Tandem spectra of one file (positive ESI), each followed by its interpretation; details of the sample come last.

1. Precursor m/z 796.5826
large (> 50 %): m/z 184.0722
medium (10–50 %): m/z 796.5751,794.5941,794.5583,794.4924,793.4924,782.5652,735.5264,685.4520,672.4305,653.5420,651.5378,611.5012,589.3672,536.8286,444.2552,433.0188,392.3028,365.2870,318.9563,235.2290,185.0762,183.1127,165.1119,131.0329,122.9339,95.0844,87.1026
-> Ion formula probably C45H83NO8P+. Eluted at 9.5 min.

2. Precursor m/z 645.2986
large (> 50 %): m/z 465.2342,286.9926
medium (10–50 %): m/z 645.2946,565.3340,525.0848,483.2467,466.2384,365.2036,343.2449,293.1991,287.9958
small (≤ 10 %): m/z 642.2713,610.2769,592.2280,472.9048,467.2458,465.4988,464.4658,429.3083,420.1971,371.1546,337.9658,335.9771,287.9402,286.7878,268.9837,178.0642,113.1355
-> Precursor loses HPO3 to 565.3340, C6H10O5 to 483.2467, C6H12O6 to 465.2342. Eluted at 7.3 min.

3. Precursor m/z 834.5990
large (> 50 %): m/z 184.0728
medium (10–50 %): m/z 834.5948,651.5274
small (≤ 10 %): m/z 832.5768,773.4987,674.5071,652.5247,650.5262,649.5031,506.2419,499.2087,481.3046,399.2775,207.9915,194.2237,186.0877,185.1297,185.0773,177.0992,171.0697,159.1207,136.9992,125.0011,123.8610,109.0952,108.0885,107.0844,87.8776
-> Likely the lipid PC 40:6 (C48H84NO8P, [M+H]+). Eluted at 9.9 min.

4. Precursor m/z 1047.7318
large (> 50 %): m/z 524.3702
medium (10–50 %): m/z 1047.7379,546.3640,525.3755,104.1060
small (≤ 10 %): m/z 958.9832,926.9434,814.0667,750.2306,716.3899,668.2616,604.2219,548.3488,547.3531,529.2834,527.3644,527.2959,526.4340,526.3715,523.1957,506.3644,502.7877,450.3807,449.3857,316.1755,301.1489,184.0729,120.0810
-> Ion formula C52H109N2O14P2+; adduct and structure open. This scan alone may not settle the call. Some main peaks are unassigned, so the spectrum may be mixed. Eluted at 7.5 min.

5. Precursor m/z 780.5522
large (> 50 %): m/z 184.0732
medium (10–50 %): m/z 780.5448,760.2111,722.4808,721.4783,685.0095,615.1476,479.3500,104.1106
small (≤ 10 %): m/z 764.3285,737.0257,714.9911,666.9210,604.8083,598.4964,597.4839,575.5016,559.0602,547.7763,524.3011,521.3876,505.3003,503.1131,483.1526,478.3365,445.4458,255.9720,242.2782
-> Likely formula C44H78NO8P ([M+H]+, ion C44H79NO8P+). Eluted at 7.1 min.
Peaks:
  m/z 780.5448 C44H79NO8P+ (precursor)
  m/z 721.4783 C41H70O8P+ (loss of C3H9N)
  m/z 575.5016 C37H67O4+
  m/z 479.3500 C25H52O6P+

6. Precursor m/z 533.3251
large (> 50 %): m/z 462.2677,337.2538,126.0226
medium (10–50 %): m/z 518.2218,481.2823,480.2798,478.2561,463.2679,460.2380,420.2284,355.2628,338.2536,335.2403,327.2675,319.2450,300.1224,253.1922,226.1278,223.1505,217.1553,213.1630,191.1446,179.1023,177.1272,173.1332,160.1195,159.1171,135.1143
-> [M+NH4]+ of C26H45NO7S; a weak lead is Taurocholic acid, CC(CCC(=O)NCCS(=O)(=O)O)C1CCC2C3C(O)CC4CC(O)CCC4(C)C3CC(O)C12C or something close to it. Class: Steroids and steroid derivatives. Eluted at 4.5 min.
Peaks:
  m/z 480.2798 C26H42NO5S+ (loss of 2 H2O + NH3)
  m/z 462.2677 C26H40NO4S+ (loss of H9NO3)
  m/z 460.2380 C22H38NO7S+ (loss of C4H11N)
  m/z 355.2628 C24H35O2+
  m/z 338.2536 C16H36NO6+
  m/z 335.2403 C21H35OS+
  m/z 327.2675 C23H35O+
  m/z 319.2450 C21H35S+
  m/z 253.1922 C14H25N2O2+
  m/z 226.1278 C8H20NO6+
  m/z 223.1505 C14H23S+
  m/z 217.1553 C10H21N2O3+
  m/z 213.1630 C16H21+
  m/z 179.1023 C6H15N2O4+
  m/z 177.1272 C12H17O+
  m/z 173.1332 C13H17+
  m/z 159.1171 C12H15+
  m/z 126.0226 C2H8NO3S+

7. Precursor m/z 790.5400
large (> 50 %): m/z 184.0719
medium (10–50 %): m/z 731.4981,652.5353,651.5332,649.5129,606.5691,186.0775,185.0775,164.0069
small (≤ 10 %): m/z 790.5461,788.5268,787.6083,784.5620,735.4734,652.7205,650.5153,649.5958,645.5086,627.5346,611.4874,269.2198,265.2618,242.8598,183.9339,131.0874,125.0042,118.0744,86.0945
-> Ion formula probably C45H77NO8P+. Class: Glycerophospholipids. Eluted at 9.4 min.
Peaks:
  m/z 790.5461 C45H77NO8P+ (precursor)
  m/z 731.4981 C43H72O7P+ (loss of C2H5NO)
  m/z 651.5332 C43H71O4+
  m/z 627.5346 C41H71O4+

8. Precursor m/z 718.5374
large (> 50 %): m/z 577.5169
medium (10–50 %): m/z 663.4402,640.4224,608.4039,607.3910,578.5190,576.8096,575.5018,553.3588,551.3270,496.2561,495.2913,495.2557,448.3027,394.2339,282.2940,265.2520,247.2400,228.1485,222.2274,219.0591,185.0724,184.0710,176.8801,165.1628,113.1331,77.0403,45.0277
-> Ion formula C39H77NO8P+; adduct and structure open. Eluted at 9.8 min.

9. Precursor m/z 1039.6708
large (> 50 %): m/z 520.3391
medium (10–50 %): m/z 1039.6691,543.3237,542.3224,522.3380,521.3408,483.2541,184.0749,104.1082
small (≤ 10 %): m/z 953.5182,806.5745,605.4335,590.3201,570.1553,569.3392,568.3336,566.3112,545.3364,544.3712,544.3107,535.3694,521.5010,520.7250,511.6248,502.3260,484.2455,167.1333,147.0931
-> Ion formula probably C52H101N2O14P2+. This ion alone may not settle the call. Some main peaks are unassigned, so the spectrum may be mixed. Eluted at 6.6 min.

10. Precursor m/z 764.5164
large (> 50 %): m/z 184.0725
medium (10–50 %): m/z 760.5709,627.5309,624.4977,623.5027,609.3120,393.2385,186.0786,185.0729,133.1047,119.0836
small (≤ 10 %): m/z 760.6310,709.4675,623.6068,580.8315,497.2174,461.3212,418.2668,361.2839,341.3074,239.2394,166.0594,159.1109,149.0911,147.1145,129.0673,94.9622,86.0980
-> Ion formula C43H75NO8P+; adduct and structure open. This scan alone may not settle the call. Eluted at 9.1 min.
Peaks:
  m/z 627.5309 C41H71O4+
  m/z 623.5027 C41H67O4+
  m/z 393.2385 C19H38O6P+

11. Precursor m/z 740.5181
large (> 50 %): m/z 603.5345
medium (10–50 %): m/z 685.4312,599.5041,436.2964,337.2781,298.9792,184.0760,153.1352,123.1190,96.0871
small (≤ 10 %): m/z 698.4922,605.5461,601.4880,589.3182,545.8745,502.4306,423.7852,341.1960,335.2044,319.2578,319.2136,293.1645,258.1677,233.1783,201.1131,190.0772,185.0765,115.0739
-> Ion formula probably C41H75NO8P+. Eluted at 10.0 min.
Peaks:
  m/z 603.5345 C39H71O4+
  m/z 599.5041 C39H67O4+
  m/z 436.2964 C25H43NO3P+
  m/z 337.2781 C24H35N+•
  m/z 201.1131 C10H17O4+

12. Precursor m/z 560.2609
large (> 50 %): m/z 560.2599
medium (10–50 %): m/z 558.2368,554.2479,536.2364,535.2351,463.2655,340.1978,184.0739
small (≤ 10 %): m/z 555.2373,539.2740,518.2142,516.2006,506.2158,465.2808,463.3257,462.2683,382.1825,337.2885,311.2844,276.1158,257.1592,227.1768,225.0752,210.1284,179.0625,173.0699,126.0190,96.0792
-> Precursor loses C3H6 to 518.2142. By mass alone: 126.0190 C5H4NO3+. Eluted at 4.8 min.

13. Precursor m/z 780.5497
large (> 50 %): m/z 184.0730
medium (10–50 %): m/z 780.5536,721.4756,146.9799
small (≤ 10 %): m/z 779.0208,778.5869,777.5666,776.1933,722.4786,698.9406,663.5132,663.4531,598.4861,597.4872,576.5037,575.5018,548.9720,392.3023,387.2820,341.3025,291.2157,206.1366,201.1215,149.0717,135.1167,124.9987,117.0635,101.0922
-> Likely formula C44H78NO8P ([M+H]+, ion C44H79NO8P+). Eluted at 10.0 min.
Peaks:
  m/z 780.5536 C44H79NO8P+ (precursor)
  m/z 722.4786 C40H69NO8P+ (loss of C4H10)
  m/z 663.5132 C40H72O5P+
  m/z 663.4531 C42H64O4P+
  m/z 575.5018 C37H67O4+
  m/z 291.2157 C15H31O5+
  m/z 135.1167 C10H15+

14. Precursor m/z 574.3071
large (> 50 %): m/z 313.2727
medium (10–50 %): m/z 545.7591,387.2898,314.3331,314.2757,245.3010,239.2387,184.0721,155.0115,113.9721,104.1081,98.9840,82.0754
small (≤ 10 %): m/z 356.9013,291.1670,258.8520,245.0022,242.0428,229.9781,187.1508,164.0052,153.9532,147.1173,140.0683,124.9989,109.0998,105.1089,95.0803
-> By mass alone: 147.1173 C11H15+. Eluted at 6.6 min.

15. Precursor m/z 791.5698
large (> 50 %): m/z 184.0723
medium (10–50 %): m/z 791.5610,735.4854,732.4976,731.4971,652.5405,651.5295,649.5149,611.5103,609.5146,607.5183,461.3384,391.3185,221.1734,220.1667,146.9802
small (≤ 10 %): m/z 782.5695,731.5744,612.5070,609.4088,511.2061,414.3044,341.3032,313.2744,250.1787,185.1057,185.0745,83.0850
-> Precursor loses C3H9N to 732.4976, C6H12O6 to 611.5103. By mass alone: 83.0850 C6H11+. Eluted at 9.0 min.

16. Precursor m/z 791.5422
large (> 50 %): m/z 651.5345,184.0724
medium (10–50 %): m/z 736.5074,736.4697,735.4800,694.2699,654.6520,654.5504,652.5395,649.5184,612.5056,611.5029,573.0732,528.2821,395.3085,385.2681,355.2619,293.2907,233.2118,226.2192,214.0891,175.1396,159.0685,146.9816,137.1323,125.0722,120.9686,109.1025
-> Precursor loses C4H8 to 735.4800. By mass alone: 137.1323 C10H17+. Eluted at 9.6 min.

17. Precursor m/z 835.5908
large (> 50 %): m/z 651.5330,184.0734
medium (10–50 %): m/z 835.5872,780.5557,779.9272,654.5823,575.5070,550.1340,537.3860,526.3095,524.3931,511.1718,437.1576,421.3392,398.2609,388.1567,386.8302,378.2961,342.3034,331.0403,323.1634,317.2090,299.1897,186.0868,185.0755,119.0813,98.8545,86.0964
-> By mass alone: 119.0813 C4H11N2O2+, 86.0964 C5H12N+. Eluted at 8.0 min.

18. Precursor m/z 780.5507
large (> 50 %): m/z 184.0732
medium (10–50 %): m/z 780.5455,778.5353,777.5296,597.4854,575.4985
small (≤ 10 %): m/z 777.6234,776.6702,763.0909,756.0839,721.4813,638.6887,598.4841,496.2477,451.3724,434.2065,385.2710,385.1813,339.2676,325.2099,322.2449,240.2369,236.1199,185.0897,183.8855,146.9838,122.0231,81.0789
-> Likely the lipid PC 36:5 (C44H78NO8P, [M+H]+). Eluted at 7.7 min.
Peaks:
  m/z 780.5455 C44H79NO8P+ (precursor)
  m/z 721.4813 C41H70O8P+ (loss of C3H9N)
  m/z 496.2477 C25H39NO7P+
  m/z 385.2710 C18H42O6P+
  m/z 385.1813 C26H25O3+
  m/z 146.9838 C4H4O4P+
  m/z 122.0231 C6H4NO2+

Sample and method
Sample origin: Mus musculus
Acquired on: maXis
Preparation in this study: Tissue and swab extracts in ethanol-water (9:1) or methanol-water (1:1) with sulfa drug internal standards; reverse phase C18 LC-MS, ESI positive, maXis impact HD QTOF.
Run details: extract: ethanol-water (9:1); health: healthy; sex: female; method: extraction ethanol-water (9:1); C18 positive ESI; genotype: germ free
Title: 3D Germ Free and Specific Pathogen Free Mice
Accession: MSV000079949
